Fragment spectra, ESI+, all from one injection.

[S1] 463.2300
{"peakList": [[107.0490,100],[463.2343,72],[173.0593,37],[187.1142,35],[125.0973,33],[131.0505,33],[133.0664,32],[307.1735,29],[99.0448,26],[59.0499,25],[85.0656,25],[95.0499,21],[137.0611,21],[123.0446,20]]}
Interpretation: [M+H]+ of C25H34O8; a weak lead is OCC1OC(OC(CCCCc2ccc(O)cc2)CCc2ccc(O)cc2)C(O)C(O)C1O or something close to it. This scan alone may not settle the call. Estimated probability 0.60. RT = 3.2 min.
Peak formulas, by exact mass: 463.2343 = C25H35O8+ (precursor) | 307.1735 = C14H27O7+ | 173.0593 = C11H9O2+ | 123.0446 = C7H7O2+ | 107.0490 = C7H7O+ | 99.0448 = C5H7O2+ | 95.0499 = C6H7O+ | 85.0656 = C5H9O+ | 59.0499 = C3H7O+

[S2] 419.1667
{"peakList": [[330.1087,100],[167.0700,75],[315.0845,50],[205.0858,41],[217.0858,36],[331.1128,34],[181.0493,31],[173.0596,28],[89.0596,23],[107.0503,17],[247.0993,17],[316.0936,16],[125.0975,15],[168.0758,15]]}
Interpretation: [M+H]+ of C22H26O8; best candidate, uncertain: syringaresinol, COc1cc(C2OCC3C(c4cc(OC)c(O)c(OC)c4)OCC23)cc(OC)c1O. Estimated probability 0.58. RT = 3.2 min.
Peak formulas, by exact mass: 315.0845 = C17H15O6+ | 217.0858 = C13H13O3+ | 205.0858 = C12H13O3+ | 181.0493 = C9H9O4+ | 173.0596 = C11H9O2+ | 167.0700 = C9H11O3+ | 107.0503 = C7H7O+ | 89.0596 = C4H9O2+
Possible structures for C22H26O8 [M+H]+ (probability): syringaresinol, COc1cc(C2OCC3C(c4cc(OC)c(O)c(OC)c4)OCC23)cc(OC)c1O, p=0.58 | COc1cc(O)cc(OC)c1C1OCC2C(c3c(OC)cc(O)cc3OC)OCC12, p=0.03 | other, p=0.39

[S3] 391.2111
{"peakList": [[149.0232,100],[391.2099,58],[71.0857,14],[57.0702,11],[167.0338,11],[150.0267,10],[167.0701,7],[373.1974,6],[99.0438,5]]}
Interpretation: Tentative composition C20H32NaO6+. Estimated probability 0.67. RT = 3.2 min.
Peak formulas, by exact mass: 391.2099 = C20H32NaO6+ (precursor) | 373.1974 = C20H30NaO5+ loss of H2O | 167.0701 = C9H11O3+ | 167.0338 = C8H7O4+ | 149.0232 = C8H5O3+ | 99.0438 = C5H7O2+ | 71.0857 = C5H11+ | 57.0702 = C4H9+

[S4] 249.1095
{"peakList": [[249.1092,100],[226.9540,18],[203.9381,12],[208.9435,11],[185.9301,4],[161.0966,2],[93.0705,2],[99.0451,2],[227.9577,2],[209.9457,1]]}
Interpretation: The ion is C12H18NaO4+. This ion alone may not settle the call. RT = 3.2 min

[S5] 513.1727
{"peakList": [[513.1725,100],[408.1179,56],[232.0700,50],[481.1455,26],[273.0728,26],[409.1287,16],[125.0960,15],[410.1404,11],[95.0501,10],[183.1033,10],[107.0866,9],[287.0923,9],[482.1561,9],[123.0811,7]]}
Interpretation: Reads as metal adduct ion. Estimated probability 0.50. RT = 3.2 min

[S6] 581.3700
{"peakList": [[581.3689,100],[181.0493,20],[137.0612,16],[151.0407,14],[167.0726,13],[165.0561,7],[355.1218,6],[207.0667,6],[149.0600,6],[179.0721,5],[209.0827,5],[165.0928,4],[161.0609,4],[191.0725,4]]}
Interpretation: No confident match or formula. RT = 3.2 min

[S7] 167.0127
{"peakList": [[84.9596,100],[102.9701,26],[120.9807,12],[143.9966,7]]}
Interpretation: Reads as inorganic or metal-containing ion. Estimated probability 0.80. RT = 3.3 min

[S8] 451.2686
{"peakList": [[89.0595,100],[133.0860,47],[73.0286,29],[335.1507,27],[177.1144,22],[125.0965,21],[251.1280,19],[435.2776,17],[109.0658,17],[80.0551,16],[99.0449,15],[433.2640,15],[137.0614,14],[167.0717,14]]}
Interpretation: Small ions: 109.0658 C7H9O+, 99.0449 C5H7O2+, 89.0595 C4H9O2+, 73.0286 C3H5O2+. RT = 3.3 min

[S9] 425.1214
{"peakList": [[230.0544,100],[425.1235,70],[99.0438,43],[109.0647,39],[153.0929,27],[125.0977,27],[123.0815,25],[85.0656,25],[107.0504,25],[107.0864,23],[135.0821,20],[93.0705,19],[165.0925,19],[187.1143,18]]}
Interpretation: Small ions: 123.0815 C8H11O+, 107.0864 C8H11+, 107.0504 C7H7O+, 93.0705 C7H9+, 85.0656 C5H9O+. RT = 3.3 min

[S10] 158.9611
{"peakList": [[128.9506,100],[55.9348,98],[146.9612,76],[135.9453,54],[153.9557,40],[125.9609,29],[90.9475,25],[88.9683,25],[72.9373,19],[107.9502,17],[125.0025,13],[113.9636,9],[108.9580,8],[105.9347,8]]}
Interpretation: Reads as inorganic or metal-containing ion. Estimated probability 0.80. RT = 3.3 min

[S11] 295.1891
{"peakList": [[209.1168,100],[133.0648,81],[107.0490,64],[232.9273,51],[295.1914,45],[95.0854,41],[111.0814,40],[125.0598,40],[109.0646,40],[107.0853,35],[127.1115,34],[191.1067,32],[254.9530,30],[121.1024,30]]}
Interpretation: Ion C17H27O4+, likely [M+H]+ of C17H26O4; structure open. Estimated probability 0.86. RT = 3.3 min.
Peak formulas, by exact mass: 295.1914 = C17H27O4+ (precursor) | 209.1168 = C12H17O3+ loss of C5H10O | 191.1067 = C12H15O2+ | 133.0648 = C9H9O+ | 127.1115 = C8H15O+ | 125.0598 = C7H9O2+ | 111.0814 = C7H11O+ | 109.0646 = C7H9O+ | 107.0853 = C8H11+ | 107.0490 = C7H7O+ | 95.0854 = C7H11+

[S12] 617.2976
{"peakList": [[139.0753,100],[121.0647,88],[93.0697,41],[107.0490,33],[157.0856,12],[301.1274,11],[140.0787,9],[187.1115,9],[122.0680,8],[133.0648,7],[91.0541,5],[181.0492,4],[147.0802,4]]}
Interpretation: Tentative composition C33H45O11+. Estimated probability 0.79. RT = 3.3 min.
Peak formulas, by exact mass: 301.1274 = C14H21O7+ | 187.1115 = C13H15O+ | 181.0492 = C9H9O4+ | 157.0856 = C8H13O3+ | 147.0802 = C10H11O+ | 139.0753 = C8H11O2+ | 133.0648 = C9H9O+ | 121.0647 = C8H9O+ | 107.0490 = C7H7O+ | 93.0697 = C7H9+ | 91.0541 = C7H7+

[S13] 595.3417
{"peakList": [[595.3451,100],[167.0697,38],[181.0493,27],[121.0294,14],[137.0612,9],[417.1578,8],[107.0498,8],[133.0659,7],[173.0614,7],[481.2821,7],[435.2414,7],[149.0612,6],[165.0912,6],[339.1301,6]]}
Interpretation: Small ions: 107.0498 C7H7O+. RT = 3.3 min

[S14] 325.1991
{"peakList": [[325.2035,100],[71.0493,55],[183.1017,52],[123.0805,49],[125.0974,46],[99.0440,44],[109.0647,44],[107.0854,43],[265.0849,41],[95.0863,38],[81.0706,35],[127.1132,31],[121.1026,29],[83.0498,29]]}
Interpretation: The ion is C18H29O5+. RT = 3.3 min

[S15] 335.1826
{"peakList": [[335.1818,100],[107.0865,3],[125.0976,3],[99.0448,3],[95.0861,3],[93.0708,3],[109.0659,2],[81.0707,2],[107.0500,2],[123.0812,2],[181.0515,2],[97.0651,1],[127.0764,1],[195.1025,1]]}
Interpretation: Ion C17H28NaO5+, likely [M+Na]+ of C17H28O5; structure open. Estimated probability 0.75. RT = 3.3 min.
Peak formulas, by exact mass: 335.1818 = C17H28NaO5+ (precursor) | 195.1025 = C11H15O3+ | 127.0764 = C7H11O2+ | 123.0812 = C8H11O+ | 109.0659 = C7H9O+ | 107.0865 = C8H11+ | 107.0500 = C7H7O+ | 99.0448 = C5H7O2+ | 97.0651 = C6H9O+ | 95.0861 = C7H11+ | 93.0708 = C7H9+ | 81.0707 = C6H9+

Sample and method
Sample origin: Homo sapiens
MS platform: Q Exactive
Preparation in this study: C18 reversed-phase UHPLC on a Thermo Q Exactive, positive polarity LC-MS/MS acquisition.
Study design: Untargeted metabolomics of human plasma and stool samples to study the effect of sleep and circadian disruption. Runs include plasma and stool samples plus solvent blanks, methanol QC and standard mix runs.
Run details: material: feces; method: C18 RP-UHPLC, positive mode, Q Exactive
Dataset: ONR HumanStudy
Tags: Sleep
